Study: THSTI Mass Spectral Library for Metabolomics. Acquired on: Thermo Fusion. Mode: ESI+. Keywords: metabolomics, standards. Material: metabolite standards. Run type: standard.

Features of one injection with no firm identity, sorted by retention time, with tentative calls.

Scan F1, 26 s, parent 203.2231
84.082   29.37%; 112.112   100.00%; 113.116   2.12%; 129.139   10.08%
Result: [M+H]+ of C10H26N4, probably Spermine, NCCCNCCCCNCCCN. Much of the strong signal is not assigned to this ion.

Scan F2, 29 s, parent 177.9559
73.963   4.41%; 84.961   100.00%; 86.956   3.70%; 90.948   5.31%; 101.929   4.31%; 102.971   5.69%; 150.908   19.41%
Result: Probably not a sample metabolite as such: iron adduct ion, FeC3H6O5+.

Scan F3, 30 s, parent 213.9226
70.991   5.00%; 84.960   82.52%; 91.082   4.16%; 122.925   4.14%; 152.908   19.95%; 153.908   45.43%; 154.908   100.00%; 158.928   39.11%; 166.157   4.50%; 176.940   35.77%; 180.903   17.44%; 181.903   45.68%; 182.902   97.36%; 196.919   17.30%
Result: Reads as inorganic or metal-containing ion.

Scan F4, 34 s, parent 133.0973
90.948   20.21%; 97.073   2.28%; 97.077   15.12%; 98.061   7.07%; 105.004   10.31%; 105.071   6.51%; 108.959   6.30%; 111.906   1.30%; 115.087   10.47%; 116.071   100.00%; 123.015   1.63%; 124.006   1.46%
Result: [M+H]+ of C5H12N2O2, probably Ornithine, NCCCC(N)C(=O)O. Likely class: Carboxylic acids and derivatives.
Candidates for C5H12N2O2 [M+H]+, with the chance of each: Ornithine, NCCCC(N)C(=O)O (71%); not listed (29%)
Fragment ions: 116.071: C5H10NO2+ (NH3 lost); 115.087: C5H11N2O+ (H2O lost); 98.061: C5H8NO+ (H2O + NH3 lost); 97.077: C5H9N2+ (2 H2O lost)

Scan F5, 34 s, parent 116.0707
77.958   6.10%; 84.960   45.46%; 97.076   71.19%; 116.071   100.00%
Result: Composition C5H10NO2+; not identified further. Much of the strong signal is not assigned to this ion.

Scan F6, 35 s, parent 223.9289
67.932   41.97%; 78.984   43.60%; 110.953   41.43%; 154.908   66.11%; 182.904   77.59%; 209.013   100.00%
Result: Reads as inorganic or metal-containing ion.

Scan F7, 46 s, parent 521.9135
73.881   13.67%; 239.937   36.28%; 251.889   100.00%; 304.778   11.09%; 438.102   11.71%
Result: Reads as inorganic or metal-containing ion.

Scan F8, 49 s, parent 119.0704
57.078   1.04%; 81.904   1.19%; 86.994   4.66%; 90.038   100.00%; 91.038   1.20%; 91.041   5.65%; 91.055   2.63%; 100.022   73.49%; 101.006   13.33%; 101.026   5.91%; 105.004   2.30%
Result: Ion C5H11O3+, likely [M+H]+ of C5H10O3; structure open. Much of the strong signal is not assigned to this ion.

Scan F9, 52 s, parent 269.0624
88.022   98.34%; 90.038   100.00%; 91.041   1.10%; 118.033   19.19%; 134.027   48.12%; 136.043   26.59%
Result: [M+H]+ of C8H16N2O4S2, probably Homocystine, NC(CCSSCCC(N)C(=O)O)C(=O)O.
Candidates for C8H16N2O4S2 [M+H]+, with the chance of each: Homocystine, NC(CCSSCCC(N)C(=O)O)C(=O)O (84%); not listed (16%)
Fragment ions: 136.043: C4H10NO2S+ (*SCCC(N)C(=O)O); 134.027: C4H8NO2S+ (*SCCC(N)C(=O)O); 118.033: C4H8NOS+; 90.038: C3H8NS+; 88.022: C3H6NS+

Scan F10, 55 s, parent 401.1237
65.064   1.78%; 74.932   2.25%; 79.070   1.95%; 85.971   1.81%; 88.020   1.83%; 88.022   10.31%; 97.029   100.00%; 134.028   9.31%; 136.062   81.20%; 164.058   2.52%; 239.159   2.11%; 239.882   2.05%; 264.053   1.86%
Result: Tentatively Nc1ncnc2c1ncn2C1OC(CS(=O)CCC(N)C(=O)O)C(O)C1O (C14H20N6O6S, [M+H]+). Likely class: 5'-deoxyribonucleosides.
Candidates for C14H20N6O6S [M+H]+, with the chance of each: Nc1ncnc2c1ncn2C1OC(CS(=O)CCC(N)C(=O)O)C(O)C1O (63%); not listed (37%)
Fragment ions: 136.062: C5H6N5+; 134.028: C4H8NO2S+; 97.029: C5H5O2+; 88.022: C3H6NS+

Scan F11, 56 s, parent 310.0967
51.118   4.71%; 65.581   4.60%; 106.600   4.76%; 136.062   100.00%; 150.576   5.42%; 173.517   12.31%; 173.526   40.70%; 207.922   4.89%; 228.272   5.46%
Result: Best ion formula, uncertain: C12H16N5O3S+.
Fragment ions: 136.062: C5H6N5+

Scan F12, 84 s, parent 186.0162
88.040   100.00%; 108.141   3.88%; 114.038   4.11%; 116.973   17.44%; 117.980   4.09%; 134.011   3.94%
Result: Ion C3H9NO6P+, likely [M+H]+ of C3H8NO6P; structure open.
Fragment ions: 88.040: C3H6NO2+ (H3PO4 lost)

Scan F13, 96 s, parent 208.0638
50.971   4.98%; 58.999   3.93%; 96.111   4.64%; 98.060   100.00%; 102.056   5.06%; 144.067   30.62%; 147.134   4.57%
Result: Tentatively N-Acetylmethionine sulfoxide, CC(=O)NC(CCS(C)=O)C(=O)O (C7H13NO4S, [M+H]+). Likely class: Carboxylic acids and derivatives.
Candidates for C7H13NO4S [M+H]+, with the chance of each: N-Acetylmethionine sulfoxide, CC(=O)NC(CCS(C)=O)C(=O)O (53%); not listed (47%)
Fragment ions: 102.056: C4H8NO2+; 98.060: C5H8NO+

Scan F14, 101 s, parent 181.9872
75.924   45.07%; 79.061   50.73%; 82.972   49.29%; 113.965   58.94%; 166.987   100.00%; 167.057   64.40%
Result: Reads as inorganic or metal-containing ion.

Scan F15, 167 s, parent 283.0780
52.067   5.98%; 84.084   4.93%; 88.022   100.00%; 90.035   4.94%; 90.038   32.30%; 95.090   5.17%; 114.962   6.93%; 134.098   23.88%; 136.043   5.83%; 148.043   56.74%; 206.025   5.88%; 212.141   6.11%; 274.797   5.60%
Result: Ion C9H19N2O4S2+, likely [M+H]+ of C9H18N2O4S2; structure open. Likely class: Carboxylic acids and derivatives.
Candidates for C9H18N2O4S2 [M+H]+, with the chance of each: COC(=O)C(N)CCSSCCC(N)C(=O)O (in silico) (13%); NC(CCCSSCCC(N)C(=O)O)C(=O)O (in silico) (3%); not listed (84%)
Fragment ions: 148.043: C5H10NO2S+; 136.043: C4H10NO2S+; 90.038: C3H8NS+; 88.022: C3H6NS+

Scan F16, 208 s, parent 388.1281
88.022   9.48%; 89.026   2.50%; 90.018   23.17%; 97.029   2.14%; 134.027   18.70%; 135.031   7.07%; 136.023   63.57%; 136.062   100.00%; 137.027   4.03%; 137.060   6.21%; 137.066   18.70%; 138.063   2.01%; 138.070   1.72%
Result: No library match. Formula: undetermined. Fragments with one fitting formula: 137.060 C8H9O2+, 136.062 C5H6N5+. Often a marker: 136.062 (protonated adenine); isomers are possible.
